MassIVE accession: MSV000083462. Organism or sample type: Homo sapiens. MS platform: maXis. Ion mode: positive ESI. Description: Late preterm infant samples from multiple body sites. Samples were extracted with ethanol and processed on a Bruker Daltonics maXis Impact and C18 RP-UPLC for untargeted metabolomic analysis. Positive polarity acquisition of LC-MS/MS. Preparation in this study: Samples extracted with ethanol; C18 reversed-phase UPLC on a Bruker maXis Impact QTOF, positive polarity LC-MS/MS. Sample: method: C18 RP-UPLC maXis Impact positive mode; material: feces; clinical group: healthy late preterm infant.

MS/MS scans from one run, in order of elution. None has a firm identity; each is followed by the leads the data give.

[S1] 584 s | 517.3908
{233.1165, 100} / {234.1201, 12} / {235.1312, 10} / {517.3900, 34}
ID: C30H54NaO5+; most likely C30H54O5 as [M+Na]+. No structure assigned. This ion alone may not settle the call.

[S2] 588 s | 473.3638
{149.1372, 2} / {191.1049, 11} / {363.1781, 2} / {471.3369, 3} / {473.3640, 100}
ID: Best ion formula, uncertain: C30H49O4+. This scan alone may not settle the call.

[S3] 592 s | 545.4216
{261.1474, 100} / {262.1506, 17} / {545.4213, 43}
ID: C32H58NaO5+; most likely C32H58O5 as [M+Na]+. No structure assigned.
Candidates for C32H58O5 [M+Na]+, with the chance of each: CCCCCCCCCCCCCCCCCC(=O)OC1CCC(C)C23OC(C)C(CC(O)C12C)C3O (in silico): 4% | CCCCCCCCCCCCCCCCCC(=O)OC1CCC(O)C2CC(=O)OC(C)CCCCC12 (in silico): 3% | CCCCCCCCCCCCCCCCCOC1OC2OC3(C)CCC4C(C)CCC(C1C)C24OO3 (in silico): 3% | none of these: 90%

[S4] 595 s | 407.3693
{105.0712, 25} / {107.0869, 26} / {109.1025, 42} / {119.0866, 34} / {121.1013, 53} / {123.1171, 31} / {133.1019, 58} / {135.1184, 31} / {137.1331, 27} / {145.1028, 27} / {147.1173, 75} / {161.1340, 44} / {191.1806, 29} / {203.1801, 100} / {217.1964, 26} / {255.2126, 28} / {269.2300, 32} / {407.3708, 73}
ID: Tentative formulas, best first: C30H47+, score 0.73. Assuming C30H47+: main product ions: 269.2300 C20H29+, 255.2126 C19H27+, 217.1964 C16H25+, 203.1801 C15H23+, 191.1806 C14H23+, 161.1340 C12H17+, 147.1173 C11H15+, 145.1028 C11H13+, 137.1331 C10H17+, 135.1184 C10H15+, 133.1019 C10H13+, 123.1171 C9H15+, 121.1013 C9H13+, 119.0866 C9H11+, 109.1025 C8H13+, 107.0869 C8H11+, 105.0712 C8H9+. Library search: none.

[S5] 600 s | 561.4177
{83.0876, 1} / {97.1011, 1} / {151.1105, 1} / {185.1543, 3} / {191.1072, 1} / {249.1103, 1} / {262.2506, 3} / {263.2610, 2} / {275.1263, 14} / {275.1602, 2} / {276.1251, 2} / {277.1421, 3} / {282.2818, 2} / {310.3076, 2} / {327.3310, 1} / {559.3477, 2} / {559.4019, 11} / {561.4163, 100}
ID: Small ions: 97.1011 C7H13+, 83.0876 C6H11+. Formula: undetermined. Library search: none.

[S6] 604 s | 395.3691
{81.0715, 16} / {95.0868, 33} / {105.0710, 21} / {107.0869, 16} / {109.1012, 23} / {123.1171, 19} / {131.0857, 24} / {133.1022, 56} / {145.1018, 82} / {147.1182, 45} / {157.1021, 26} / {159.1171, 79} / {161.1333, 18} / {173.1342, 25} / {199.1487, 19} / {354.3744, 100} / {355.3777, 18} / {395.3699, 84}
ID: Best ion formula, uncertain: C29H47+. Class: Steroids and steroid derivatives.
Annotated peaks: 81.0715 = C6H9+ | 95.0868 = C7H11+ | 105.0710 = C8H9+ | 107.0869 = C8H11+ | 109.1012 = C8H13+ | 123.1171 = C9H15+ | 131.0857 = C10H11+ | 133.1022 = C10H13+ | 145.1018 = C11H13+ | 147.1182 = C11H15+ | 157.1021 = C12H13+ | 159.1171 = C12H15+ | 161.1333 = C12H17+ | 173.1342 = C13H17+ | 199.1487 = C15H19+ (C14H28 lost) | 395.3699 = C29H47+ precursor
Candidates, with the chance of each: Ikshusterol, CCC(CCC(C)C1CCC2C3C(O)C=C4CC(O)CCC4(C)C3CCC12C)C(C)C as [M+H-2H2O]+: 19% | Stigmast-4-ene-3,6-diol, CCC(CCC(C)C1CCC2C3CC(O)C4=CC(O)CCC4(C)C3CCC12C)C(C)C as [M+H-2H2O]+: 4% | CCC(CCC(C)C1CCC2C3C=CC4=CC=CCC4(C)C3CCC12C)C(C)C as [M+H]+: 4% | none of these: 73%

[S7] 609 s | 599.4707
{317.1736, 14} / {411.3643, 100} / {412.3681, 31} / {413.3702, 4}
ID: C38H63O5+; most likely C38H62O5 as [M+H]+. No structure assigned.
Annotated peaks: 317.1736 = C19H25O4+ | 411.3643 = C29H47O+ (C9H16O4 lost)
Candidates for C38H62O5 [M+H]+, with the chance of each: CCC(CCC(C)C1CCC2C3C(=O)C=C4CC(OC(=O)CCCCCCCC(=O)O)CCC4(C)C3CCC12C)C(C)C (in silico): 15% | none of these: 85%

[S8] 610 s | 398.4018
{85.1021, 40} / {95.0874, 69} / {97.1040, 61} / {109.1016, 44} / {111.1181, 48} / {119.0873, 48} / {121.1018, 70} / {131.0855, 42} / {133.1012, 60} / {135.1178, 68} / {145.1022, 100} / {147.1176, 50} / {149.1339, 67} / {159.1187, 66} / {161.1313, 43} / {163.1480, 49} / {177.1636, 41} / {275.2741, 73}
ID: Composition C25H52NO2+; not identified further. This scan alone may not settle the call.
Annotated peaks: 85.1021 = C6H13+ | 95.0874 = C7H11+ | 109.1016 = C8H13+ | 111.1181 = C8H15+ | 119.0873 = C9H11+ | 121.1018 = C9H13+ | 133.1012 = C10H13+ | 135.1178 = C10H15+ | 147.1176 = C11H15+ | 149.1339 = C11H17+ | 161.1313 = C12H17+ | 163.1480 = C12H19+ | 177.1636 = C13H21+

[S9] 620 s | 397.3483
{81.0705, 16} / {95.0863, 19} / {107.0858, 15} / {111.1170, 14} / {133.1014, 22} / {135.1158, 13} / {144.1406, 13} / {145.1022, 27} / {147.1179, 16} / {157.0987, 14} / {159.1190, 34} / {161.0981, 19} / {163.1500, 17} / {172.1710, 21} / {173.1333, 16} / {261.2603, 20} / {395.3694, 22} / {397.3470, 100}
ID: C28H45O+; most likely C28H44O as [M+H]+. No structure assigned. Class: Steroids and steroid derivatives. This scan alone may not settle the call.
Annotated peaks: 81.0705 = C6H9+ | 95.0863 = C7H11+ | 107.0858 = C8H11+ | 111.1170 = C8H15+ | 133.1014 = C10H13+ | 135.1158 = C10H15+ | 145.1022 = C11H13+ | 147.1179 = C11H15+ | 159.1190 = C12H15+ | 161.0981 = C11H13O+ | 163.1500 = C12H19+ | 173.1333 = C13H17+ | 261.2603 = C19H33+ (C9H12O lost) | 397.3470 = C28H45O+ precursor
Candidates for C28H44O [M+H]+, with the chance of each: ergosta-5,7,24(28)-trien-3beta-ol, C=C(CCC(C)C1CCC2C3=CC=C4CC(O)CCC4(C)C3CCC21C)C(C)C: 34% | none of these: 66%

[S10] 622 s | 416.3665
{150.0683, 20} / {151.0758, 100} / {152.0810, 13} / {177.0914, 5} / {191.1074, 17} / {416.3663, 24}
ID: Tentative formulas, best first: C26H46N3O+, score 0.09. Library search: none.

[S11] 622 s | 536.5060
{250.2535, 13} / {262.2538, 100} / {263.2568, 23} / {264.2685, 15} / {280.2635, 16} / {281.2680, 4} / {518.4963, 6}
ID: A weak lead: Cer 34:2;O2, C34H65NO3, [M+H]+.
Annotated peaks: 250.2535 = C17H32N+ | 262.2538 = C18H32N+ | 264.2685 = C18H34N+ | 280.2635 = C18H34NO+ | 518.4963 = C34H64NO2+ (H2O lost)

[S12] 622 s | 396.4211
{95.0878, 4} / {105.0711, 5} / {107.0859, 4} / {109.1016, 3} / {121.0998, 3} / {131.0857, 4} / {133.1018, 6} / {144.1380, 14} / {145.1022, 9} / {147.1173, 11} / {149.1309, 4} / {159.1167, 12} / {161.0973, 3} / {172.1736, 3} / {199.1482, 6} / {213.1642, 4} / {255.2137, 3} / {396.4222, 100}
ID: Best ion formula, uncertain: C26H54NO+. This scan alone may not settle the call.

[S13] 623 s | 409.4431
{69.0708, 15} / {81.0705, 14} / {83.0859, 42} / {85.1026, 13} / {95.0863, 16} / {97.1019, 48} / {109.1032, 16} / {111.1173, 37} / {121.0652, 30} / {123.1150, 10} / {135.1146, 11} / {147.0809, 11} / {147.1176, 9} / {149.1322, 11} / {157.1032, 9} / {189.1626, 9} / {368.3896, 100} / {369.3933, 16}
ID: Small ions: 111.1173 C8H15+, 109.1032 C8H13+, 97.1019 C7H13+, 85.1026 C6H13+, 83.0859 C6H11+, 69.0708 C5H9+. Formula: undetermined. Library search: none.

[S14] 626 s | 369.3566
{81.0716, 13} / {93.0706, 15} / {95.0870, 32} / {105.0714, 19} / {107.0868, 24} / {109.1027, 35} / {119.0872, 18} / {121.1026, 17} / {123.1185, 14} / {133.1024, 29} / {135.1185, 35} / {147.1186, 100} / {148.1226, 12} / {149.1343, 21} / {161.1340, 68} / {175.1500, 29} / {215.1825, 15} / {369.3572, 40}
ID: C27H45+; most likely C27H48O2 as [M+H-2H2O]+. No structure assigned. Class: Steroids and steroid derivatives. This scan alone may not settle the call.
Annotated peaks: 81.0716 = C6H9+ | 93.0706 = C7H9+ | 95.0870 = C7H11+ | 105.0714 = C8H9+ | 107.0868 = C8H11+ | 109.1027 = C8H13+ | 119.0872 = C9H11+ | 121.1026 = C9H13+ | 123.1185 = C9H15+ | 133.1024 = C10H13+ | 135.1185 = C10H15+ | 147.1186 = C11H15+ | 149.1343 = C11H17+ | 161.1340 = C12H17+ | 175.1500 = C13H19+ (C14H26 lost) | 215.1825 = C16H23+ (C11H22 lost)
Candidates for C27H48O2 [M+H-2H2O]+, with the chance of each: 5-beta-cholestan-3-beta,6-beta-diol, CC(C)CCCC(C)C1CCC2C3CC(O)C4CC(O)CCC4(C)C3CCC12C: 10% | CC(C)CCCC(C)C1CCC2C3CCC4CC(O)CC(O)C4(C)C3CCC12C: 5% | 5beta-cholestane-3alpha,7alpha-diol, CC(C)CCCC(C)C1CCC2C3C(O)CC4CC(O)CCC4(C)C3CCC12C: 4% | 5alpha-Hydroxycholesterol, CC(C)CCCC(C)C1CCC2C3CCC4(O)CC(O)CCC4(C)C3CCC12C: 4% | none of these: 77%

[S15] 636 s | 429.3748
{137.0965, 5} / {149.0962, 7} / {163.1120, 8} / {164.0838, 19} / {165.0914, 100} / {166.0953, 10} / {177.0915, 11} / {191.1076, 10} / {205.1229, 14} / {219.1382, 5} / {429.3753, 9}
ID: C29H49O2+; most likely C29H48O2 as [M+H]+. No structure assigned. Class: Prenol lipids.
Annotated peaks: 137.0965 = C9H13O+ | 149.0962 = C10H13O+ | 163.1120 = C11H15O+ | 165.0914 = C10H13O2+ | 177.0915 = C11H13O2+ | 191.1076 = C12H15O2+ | 205.1229 = C13H17O2+ | 219.1382 = C14H19O2+ | 429.3753 = C29H49O2+ precursor
Candidates for C29H48O2 [M+H]+, with the chance of each: C=C(C)CCCC(C)CCCC(C)CCCC1(C)CCc2c(C)c(O)c(C)c(C)c2O1: 30% | C=C(C)C(CCC(C)CCCC(C)C)CCC1(C)CCc2c(C)c(O)c(C)c(C)c2O1: 3% | none of these: 67%

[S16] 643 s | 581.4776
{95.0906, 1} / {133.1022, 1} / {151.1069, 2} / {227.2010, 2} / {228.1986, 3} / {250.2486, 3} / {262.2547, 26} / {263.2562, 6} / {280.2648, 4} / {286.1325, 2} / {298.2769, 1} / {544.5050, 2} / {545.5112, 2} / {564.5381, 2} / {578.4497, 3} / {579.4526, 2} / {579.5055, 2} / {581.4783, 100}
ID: Composition C33H66NaO6+; not identified further. This ion alone may not settle the call.

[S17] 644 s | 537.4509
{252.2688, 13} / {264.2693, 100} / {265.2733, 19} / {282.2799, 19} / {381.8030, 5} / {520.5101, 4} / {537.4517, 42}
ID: Best ion formula, uncertain: C31H62NaO5+. This ion alone may not settle the call. Some main peaks are unassigned, so the spectrum may be mixed.

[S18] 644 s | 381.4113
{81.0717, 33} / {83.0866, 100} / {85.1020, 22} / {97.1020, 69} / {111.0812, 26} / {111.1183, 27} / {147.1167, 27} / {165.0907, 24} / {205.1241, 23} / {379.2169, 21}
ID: Best ion formula, uncertain: C26H53O+.
Annotated peaks: 81.0717 = C6H9+ | 83.0866 = C6H11+ | 85.1020 = C6H13+ | 97.1020 = C7H13+ | 111.1183 = C8H15+

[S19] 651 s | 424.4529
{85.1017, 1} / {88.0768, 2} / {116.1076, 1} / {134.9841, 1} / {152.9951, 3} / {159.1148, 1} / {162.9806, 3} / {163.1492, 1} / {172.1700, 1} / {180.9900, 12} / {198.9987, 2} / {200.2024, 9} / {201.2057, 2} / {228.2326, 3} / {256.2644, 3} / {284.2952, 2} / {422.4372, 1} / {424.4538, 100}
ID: Composition C28H58NO+; not identified further. This scan alone may not settle the call.

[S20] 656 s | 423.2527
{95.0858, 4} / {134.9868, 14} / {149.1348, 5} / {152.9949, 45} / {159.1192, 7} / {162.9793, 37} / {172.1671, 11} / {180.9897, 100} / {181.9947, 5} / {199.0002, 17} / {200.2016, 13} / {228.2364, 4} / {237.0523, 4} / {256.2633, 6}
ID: Tentatively dibutyl 2-dibutoxyphosphorylbutanedioate, CCCCOC(=O)CC(C(=O)OCCCC)P(=O)(OCCCC)OCCCC (C20H39O7P, [M+H]+). Class: Organic phosphonic acids and derivatives.
Annotated peaks: 95.0858 = C7H11+ | 149.1348 = C11H17+ | 152.9949 = C3H6O5P+ | 159.1192 = C12H15+ | 162.9793 = C4H4O5P+ | 180.9897 = C4H6O6P+ | 199.0002 = C4H8O7P+ | 237.0523 = C8H14O6P+ (C12H26O lost)
Candidates for C20H39O7P [M+H]+, with the chance of each: dibutyl 2-dibutoxyphosphorylbutanedioate, CCCCOC(=O)CC(C(=O)OCCCC)P(=O)(OCCCC)OCCCC: 62% | none of these: 38%

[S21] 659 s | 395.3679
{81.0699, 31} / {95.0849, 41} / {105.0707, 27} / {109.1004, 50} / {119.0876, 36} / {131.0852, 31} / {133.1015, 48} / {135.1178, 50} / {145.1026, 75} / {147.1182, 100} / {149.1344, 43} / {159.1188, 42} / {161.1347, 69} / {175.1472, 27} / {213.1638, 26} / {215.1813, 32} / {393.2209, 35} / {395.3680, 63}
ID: Best ion formula, uncertain: C29H47+.
Annotated peaks: 81.0699 = C6H9+ | 95.0849 = C7H11+ | 105.0707 = C8H9+ | 109.1004 = C8H13+ | 119.0876 = C9H11+ | 131.0852 = C10H11+ | 133.1015 = C10H13+ | 135.1178 = C10H15+ | 145.1026 = C11H13+ | 147.1182 = C11H15+ | 149.1344 = C11H17+ | 159.1188 = C12H15+ | 161.1347 = C12H17+ | 175.1472 = C13H19+ | 213.1638 = C16H21+ (C13H26 lost) | 215.1813 = C16H23+ (C13H24 lost) | 395.3680 = C29H47+ precursor

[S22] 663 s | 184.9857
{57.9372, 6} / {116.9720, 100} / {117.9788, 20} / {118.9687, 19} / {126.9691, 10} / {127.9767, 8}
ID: Reads as inorganic or metal-containing ion.

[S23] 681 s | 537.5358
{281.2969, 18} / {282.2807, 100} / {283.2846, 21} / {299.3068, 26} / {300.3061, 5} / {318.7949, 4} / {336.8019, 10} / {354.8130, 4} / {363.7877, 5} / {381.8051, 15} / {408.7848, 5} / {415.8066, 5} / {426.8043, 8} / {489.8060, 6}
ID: Tentatively N-[2-(hexadecanoylamino)ethyl]hexadecanamide, CCCCCCCCCCCCCCCC(=O)NCCNC(=O)CCCCCCCCCCCCCCC or a related isomer (C34H68N2O2, [M+H]+). Class: Fatty Acyls.
Annotated peaks: 281.2969 = C18H37N2+ | 282.2807 = C18H36NO+ | 299.3068 = C18H39N2O+
Candidates for C34H68N2O2 [M+H]+, with the chance of each: N-[2-(hexadecanoylamino)ethyl]hexadecanamide, CCCCCCCCCCCCCCCC(=O)NCCNC(=O)CCCCCCCCCCCCCCC: 66% | none of these: 34%

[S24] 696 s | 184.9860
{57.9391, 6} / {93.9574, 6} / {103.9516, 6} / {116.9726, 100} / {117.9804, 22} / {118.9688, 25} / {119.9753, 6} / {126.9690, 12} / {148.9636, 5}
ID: Reads as inorganic or metal-containing ion.

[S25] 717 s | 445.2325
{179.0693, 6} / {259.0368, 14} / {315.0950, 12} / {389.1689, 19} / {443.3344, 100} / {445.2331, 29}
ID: Best ion formula, uncertain: C20H39NaO7P+.
